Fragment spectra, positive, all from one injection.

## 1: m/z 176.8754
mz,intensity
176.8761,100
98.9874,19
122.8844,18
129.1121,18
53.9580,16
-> Reads as inorganic or metal-containing ion. Eluted at 17.7 min. Collision energy 35.

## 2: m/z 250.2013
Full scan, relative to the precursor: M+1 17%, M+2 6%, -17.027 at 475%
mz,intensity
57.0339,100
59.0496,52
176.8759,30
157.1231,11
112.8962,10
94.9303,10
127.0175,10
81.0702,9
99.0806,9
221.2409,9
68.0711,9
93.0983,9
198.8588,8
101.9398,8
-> Ion C12H28NO4+, likely [M+NH4]+ of C12H24O4; structure open. A better scan would help confirm this. Eluted at 17.7 min. Collision energy 35.
Structure candidates for C12H24O4 [M+NH4]+, most likely first: C=CCOCC(C)OCC(C)OCC(C)O (31%) | 2-[2-(2-prop-2-enoxypropoxy)propoxy]propan-1-ol, C=CCOC(C)COC(C)COC(C)CO (7%) | other (62%)
Peak assignments: 57.0339 C3H5O+ (loss of C9H23NO3) | 59.0496 C3H7O+ (loss of C9H21NO3) | 81.0702 C6H9+ (loss of C6H19NO4) | 99.0806 C6H11O+ (loss of C6H17NO3) | 157.1231 C9H17O2+ (loss of C3H11NO2)

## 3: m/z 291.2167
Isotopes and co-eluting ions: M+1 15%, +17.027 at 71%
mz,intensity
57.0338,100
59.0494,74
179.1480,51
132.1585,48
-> Tentative composition C15H31O5+. Eluted at 17.7 min. Collision energy 35.
Peak assignments: 57.0338 C3H5O+ | 59.0494 C3H7O+

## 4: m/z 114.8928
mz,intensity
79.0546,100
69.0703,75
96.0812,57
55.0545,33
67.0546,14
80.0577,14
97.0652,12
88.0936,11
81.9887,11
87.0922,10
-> No formula scored well. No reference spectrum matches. The spectrum may be mixed. Eluted at 17.7 min. Collision energy 35.

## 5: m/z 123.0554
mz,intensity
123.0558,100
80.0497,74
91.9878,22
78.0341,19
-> Ion C6H7N2O+, likely [M+H]+ of C6H6N2O; structure open. Eluted at 17.7 min. Collision energy 35.
Structure candidates for C6H6N2O [M+H]+, most likely first: Nicotinamide, NC(=O)c1cccnc1 (48%) | 4H-pyrrolo[1,2-e][1,2,5]oxadiazine, C1=NOc2cccn2C1 (9%) | CC1=NNC(=O)C12C=C2 (in silico) (3%) | other (40%)
Peak assignments: 78.0341 C5H4N+ (loss of CH3NO) | 80.0497 C5H6N+ (loss of HNCO) | 123.0558 C6H7N2O+ precursor

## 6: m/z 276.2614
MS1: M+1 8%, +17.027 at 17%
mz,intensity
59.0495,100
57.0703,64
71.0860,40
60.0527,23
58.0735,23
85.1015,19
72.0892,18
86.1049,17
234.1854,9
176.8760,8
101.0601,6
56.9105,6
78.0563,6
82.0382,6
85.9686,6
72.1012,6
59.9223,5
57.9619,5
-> Ion C16H35O3+, likely [M+H]+ of C16H34O3; structure open. What was isolated is the M+1 isotope of that ion. Eluted at 17.8 min. Collision energy 35.

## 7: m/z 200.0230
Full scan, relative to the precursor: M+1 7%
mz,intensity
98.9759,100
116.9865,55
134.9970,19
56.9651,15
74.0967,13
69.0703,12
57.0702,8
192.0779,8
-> Reads as inorganic or metal-containing ion. Eluted at 17.8 min. Collision energy 35.

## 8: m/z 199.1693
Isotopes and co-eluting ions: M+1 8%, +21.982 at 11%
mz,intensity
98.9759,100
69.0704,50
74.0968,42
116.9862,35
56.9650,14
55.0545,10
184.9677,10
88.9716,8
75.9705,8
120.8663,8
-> Tentative composition C12H23O2+. Much of the strong signal is not assigned to this ion. Eluted at 17.8 min. Collision energy 35.

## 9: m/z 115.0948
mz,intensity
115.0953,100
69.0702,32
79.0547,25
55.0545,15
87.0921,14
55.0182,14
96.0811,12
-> [M+H]+ of C6H11NO; best candidate, uncertain: Caprolactam, OC1=NCCCCC1. What was isolated is the M+1 isotope of that ion. The spectrum may be mixed. Eluted at 17.8 min. Collision energy 35.

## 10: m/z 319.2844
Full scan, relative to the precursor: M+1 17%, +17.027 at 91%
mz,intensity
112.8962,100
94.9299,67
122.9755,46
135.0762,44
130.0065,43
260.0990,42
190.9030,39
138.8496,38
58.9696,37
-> Tentative composition C18H39O4+. This ion alone may not settle the call. Much of the strong signal is not assigned to this ion. Eluted at 17.8 min. Collision energy 35.

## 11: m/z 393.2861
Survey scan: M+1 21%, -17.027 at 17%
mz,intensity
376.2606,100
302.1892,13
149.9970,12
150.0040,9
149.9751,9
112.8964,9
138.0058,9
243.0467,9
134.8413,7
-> Tentative composition C21H37N4O3+. A better scan would help confirm this. Eluted at 17.8 min. Collision energy 35.
Peak assignments: 302.1892 C19H26O3+• | 376.2606 C21H34N3O3+ (loss of NH3)

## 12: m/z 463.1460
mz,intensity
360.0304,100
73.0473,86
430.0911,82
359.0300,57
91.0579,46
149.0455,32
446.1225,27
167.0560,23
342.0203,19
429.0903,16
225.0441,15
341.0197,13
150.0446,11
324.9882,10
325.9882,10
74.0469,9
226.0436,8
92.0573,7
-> Reads as siloxane background ion. Eluted at 17.8 min. Collision energy 35.

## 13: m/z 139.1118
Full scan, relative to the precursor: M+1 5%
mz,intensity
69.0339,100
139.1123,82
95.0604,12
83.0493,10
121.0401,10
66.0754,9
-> Tentatively Isophorone, CC1=CC(=O)CC(C)(C)C1 or a related isomer (C9H14O, [M+H]+). Eluted at 17.8 min. Collision energy 35.
Structure candidates for C9H14O [M+H]+, most likely first: Isophorone, CC1=CC(=O)CC(C)(C)C1 (48%) | Nona-2,5-dien-4-one, CC=CC(=O)C=CCCC (5%) | 3,5,6-trimethylcyclohex-2-en-1-one, CC1=CC(=O)C(C)C(C)C1 (3%) | other (44%)
Peak assignments: 69.0339 C4H5O+ (loss of C5H10) | 83.0493 C5H7O+ (loss of C4H8) | 139.1123 C9H15O+ precursor

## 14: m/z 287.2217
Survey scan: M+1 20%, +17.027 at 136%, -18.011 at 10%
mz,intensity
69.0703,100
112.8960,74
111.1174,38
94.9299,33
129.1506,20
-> Likely 2,2,4-Trimethyl-1,3-pentadienol diisobutyrate, CC(C)C(=O)OCC(C)(C)C(OC(=O)C(C)C)C(C)C (C16H30O4, [M+H]+). Eluted at 17.8 min. Collision energy 35.
Structure candidates for C16H30O4 [M+H]+, most likely first: 2,2,4-Trimethyl-1,3-pentadienol diisobutyrate, CC(C)C(=O)OCC(C)(C)C(OC(=O)C(C)C)C(C)C (88%) | other (12%)
Peak assignments: 69.0703 C5H9+ | 111.1174 C8H15+ (loss of C8H16O4)

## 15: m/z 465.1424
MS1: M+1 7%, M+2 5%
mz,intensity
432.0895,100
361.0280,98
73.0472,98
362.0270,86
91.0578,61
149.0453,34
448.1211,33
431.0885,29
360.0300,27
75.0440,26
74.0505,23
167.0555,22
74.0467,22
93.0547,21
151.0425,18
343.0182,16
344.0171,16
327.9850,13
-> Reads as metal adduct ion. Eluted at 17.8 min. Collision energy 35.

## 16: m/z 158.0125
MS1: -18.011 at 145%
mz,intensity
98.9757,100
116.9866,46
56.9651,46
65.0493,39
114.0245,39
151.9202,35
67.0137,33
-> Reads as inorganic or metal-containing ion. Eluted at 17.8 min. Collision energy 35.

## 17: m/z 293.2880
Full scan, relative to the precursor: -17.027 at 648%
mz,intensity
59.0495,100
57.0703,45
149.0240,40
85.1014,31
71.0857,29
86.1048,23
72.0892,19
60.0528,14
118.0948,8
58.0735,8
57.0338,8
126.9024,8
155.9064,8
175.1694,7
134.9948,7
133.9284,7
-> Ion C16H38NO3+, likely [M+NH4]+ of C16H34O3; structure open. What was isolated is the M+1 isotope of that ion. Eluted at 17.8 min. Collision energy 35.

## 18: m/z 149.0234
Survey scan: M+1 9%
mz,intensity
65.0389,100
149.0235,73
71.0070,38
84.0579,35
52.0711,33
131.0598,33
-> Ion formula C8H5O3+; adduct and structure open. Eluted at 17.8 min. Collision energy 35.

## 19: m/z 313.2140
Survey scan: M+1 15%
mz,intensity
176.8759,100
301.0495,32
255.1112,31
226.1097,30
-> Ion formula C16H34KO3+; adduct and structure open. This ion alone may not settle the call. Much of the strong signal is not assigned to this ion. Eluted at 17.8 min. Collision energy 35.

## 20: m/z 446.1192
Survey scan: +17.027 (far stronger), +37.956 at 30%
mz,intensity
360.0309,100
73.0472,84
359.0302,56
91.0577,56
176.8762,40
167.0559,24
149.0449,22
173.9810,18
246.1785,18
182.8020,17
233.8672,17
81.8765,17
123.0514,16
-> Reads as siloxane background ion. Eluted at 17.8 min. Collision energy 35.

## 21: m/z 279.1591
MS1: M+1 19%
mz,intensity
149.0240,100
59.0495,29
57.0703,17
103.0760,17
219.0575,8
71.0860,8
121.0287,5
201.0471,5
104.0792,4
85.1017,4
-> Ion C16H23O4+, likely [M+H]+ of C16H22O4; structure open. Eluted at 17.8 min. Collision energy 35.
Structure candidates for C16H22O4 [M+H]+, most likely first: Dibutyl phthalate, CCCCOC(=O)c1ccccc1C(=O)OCCCC (30%) | Octyl hydrogen phthalate, CCCCCCCCOC(=O)c1ccccc1C(=O)O (10%) | Diisobutyl phthalate, CC(C)COC(=O)c1ccccc1C(=O)OCC(C)C (7%) | other (53%)
Peak assignments: 57.0703 C4H9+ | 59.0495 C3H7O+ | 71.0860 C5H11+ | 85.1017 C6H13+ (loss of C10H10O4) | 103.0760 C5H11O2+ (loss of C11H12O2) | 121.0287 C7H5O2+ (loss of C9H18O2) | 149.0240 C8H5O3+ (loss of C8H18O)

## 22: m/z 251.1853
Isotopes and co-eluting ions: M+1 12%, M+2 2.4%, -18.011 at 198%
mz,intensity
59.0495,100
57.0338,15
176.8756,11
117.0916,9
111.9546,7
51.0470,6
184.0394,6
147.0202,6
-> [M+H]+ of C12H26O5; best candidate, uncertain: Tetrapropylene glycol, CC(O)COC(C)COC(C)COC(C)CO. Eluted at 17.8 min. Collision energy 35.
Structure candidates for C12H26O5 [M+H]+, most likely first: Tetrapropylene glycol, CC(O)COC(C)COC(C)COC(C)CO (53%) | CC(O)COC(C)COCC(C)OCC(C)O (6%) | 1-[2-[2-(2-hydroxypropoxy)propoxy]propoxy]propan-2-ol, CC(O)COCC(C)OCC(C)OCC(C)O (5%) | CC(O)COCC(C)OC(C)COCC(C)O (5%) | 3-[3-[3-(3-hydroxypropoxy)propoxy]propoxy]propan-1-ol, OCCCOCCCOCCCOCCCO (5%) | other (26%)
Peak assignments: 57.0338 C3H5O+ (loss of C9H22O4) | 59.0495 C3H7O+ (loss of C9H20O4) | 117.0916 C6H13O2+ (loss of C6H14O3)

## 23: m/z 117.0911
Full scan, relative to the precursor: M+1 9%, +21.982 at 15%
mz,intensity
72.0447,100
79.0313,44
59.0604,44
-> Ion C6H13O2+, likely [M+H]+ of C6H12O2; structure open. Much of the strong signal is not assigned to this ion. Eluted at 17.8 min. Collision energy 35.

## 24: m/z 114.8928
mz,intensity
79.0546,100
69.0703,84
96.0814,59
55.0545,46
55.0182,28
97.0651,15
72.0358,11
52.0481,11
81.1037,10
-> No formula scored well. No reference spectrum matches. The spectrum may be mixed. Eluted at 17.8 min. Collision energy 35.

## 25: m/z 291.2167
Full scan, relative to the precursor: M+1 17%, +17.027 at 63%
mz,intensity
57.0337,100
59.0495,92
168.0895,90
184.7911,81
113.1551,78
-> Tentative composition C15H31O5+. Much of the strong signal is not assigned to this ion. Eluted at 17.8 min. Collision energy 35.

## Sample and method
Sample origin: Vibrio cholerae
MS platform: Thermo Fusion Orbitrap
Study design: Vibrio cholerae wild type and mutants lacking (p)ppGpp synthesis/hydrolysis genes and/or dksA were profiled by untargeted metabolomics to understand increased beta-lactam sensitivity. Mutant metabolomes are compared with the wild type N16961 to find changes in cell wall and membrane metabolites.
Strain: N16961 background
Method: hilic pos
Material: bacterial cells
Sample: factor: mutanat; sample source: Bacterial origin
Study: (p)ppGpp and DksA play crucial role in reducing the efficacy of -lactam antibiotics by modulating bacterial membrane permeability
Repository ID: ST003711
